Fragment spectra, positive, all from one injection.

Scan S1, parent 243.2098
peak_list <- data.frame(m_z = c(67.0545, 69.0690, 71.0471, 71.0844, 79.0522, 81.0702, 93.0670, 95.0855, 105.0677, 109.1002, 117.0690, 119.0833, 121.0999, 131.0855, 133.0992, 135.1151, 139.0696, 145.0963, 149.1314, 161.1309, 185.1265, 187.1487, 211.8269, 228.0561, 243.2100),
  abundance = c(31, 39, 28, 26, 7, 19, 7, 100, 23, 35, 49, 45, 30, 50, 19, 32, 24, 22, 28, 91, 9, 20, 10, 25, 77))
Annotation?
Ion formula probably C18H27+.
Peaks:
- 67.0545 C5H7+
- 69.0690 C5H9+
- 81.0702 C6H9+
- 95.0855 C7H11+
- 109.1002 C8H13+
- 117.0690 C9H9+
- 131.0855 C10H11+
- 149.1314 C11H17+
- 187.1487 C14H19+
- 243.2100 C18H27+ precursor

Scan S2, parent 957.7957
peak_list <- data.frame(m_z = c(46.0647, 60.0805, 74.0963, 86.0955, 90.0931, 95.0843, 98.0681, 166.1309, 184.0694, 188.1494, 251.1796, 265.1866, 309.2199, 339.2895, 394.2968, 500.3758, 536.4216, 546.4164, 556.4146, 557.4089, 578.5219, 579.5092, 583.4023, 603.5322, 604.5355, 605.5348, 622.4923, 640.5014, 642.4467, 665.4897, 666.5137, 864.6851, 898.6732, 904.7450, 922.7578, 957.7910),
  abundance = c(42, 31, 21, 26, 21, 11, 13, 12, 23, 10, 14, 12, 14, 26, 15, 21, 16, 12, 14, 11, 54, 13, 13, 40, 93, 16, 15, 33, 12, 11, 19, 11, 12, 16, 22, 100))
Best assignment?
Losses from the precursor: H2O + NH3 to 922.7578. Small ions: 86.0955 C5H12N+, 74.0963 C4H12N+, 60.0805 C3H10N+, 46.0647 C2H8N+. Possible markers: 86.0955 (leucine or isoleucine immonium).

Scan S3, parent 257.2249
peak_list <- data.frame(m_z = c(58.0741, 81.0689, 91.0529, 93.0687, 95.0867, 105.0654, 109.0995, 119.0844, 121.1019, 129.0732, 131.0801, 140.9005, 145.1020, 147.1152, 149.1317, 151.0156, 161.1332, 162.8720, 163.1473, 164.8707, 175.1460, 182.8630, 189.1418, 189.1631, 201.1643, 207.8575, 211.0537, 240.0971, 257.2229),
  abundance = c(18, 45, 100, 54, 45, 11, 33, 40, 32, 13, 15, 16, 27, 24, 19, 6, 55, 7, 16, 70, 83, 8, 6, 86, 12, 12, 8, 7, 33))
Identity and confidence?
Ion formula probably C19H29+.

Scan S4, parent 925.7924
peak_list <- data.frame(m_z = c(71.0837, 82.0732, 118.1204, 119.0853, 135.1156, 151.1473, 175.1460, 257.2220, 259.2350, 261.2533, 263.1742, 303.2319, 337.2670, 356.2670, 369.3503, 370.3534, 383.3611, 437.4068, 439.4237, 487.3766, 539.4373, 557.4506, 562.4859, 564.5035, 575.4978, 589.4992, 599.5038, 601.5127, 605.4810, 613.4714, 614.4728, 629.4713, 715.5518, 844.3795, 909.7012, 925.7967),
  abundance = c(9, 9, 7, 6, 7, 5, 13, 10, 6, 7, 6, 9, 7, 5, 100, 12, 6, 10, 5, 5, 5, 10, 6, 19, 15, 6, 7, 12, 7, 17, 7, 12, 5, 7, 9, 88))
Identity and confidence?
Small ions: 151.1473 C11H19+, 119.0853 C9H11+.

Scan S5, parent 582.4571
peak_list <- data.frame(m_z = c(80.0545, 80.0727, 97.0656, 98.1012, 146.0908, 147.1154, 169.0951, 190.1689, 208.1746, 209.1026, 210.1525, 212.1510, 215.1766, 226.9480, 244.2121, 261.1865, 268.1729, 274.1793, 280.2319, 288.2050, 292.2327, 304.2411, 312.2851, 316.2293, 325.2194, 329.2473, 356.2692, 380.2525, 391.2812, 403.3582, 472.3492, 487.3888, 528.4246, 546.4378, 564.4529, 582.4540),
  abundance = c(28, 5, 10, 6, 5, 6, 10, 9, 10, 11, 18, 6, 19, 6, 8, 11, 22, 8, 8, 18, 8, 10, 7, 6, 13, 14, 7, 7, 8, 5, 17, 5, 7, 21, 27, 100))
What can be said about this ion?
Losses from the precursor: 2 H2O to 546.4378, 3 H2O to 528.4246.

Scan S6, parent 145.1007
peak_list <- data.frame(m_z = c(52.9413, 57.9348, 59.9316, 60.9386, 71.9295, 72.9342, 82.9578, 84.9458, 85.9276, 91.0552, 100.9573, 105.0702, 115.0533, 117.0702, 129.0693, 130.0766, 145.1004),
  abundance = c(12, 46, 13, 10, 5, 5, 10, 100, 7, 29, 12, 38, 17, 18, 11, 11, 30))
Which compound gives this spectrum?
Ion formula probably C11H13+. Much of the strong signal is not assigned to this ion.

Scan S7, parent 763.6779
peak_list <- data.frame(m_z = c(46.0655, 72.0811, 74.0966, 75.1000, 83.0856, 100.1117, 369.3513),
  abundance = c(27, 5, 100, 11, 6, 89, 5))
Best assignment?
Small ions: 100.1117 C6H14N+, 83.0856 C6H11+, 74.0966 C4H12N+, 46.0655 C2H8N+.

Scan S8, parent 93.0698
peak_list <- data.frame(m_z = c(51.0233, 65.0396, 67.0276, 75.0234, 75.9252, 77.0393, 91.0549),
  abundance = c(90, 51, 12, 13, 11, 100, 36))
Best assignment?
Losses from the precursor: C2H4 to 65.0396, C3H6 to 51.0233. Small ions: 91.0549 C7H7+, 51.0233 C4H3+. Possible markers: 91.0549 (benzyl or tropylium).

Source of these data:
Sample origin: Homo sapiens
Acquired on: 6545 Q-TOF LC/MS
Study: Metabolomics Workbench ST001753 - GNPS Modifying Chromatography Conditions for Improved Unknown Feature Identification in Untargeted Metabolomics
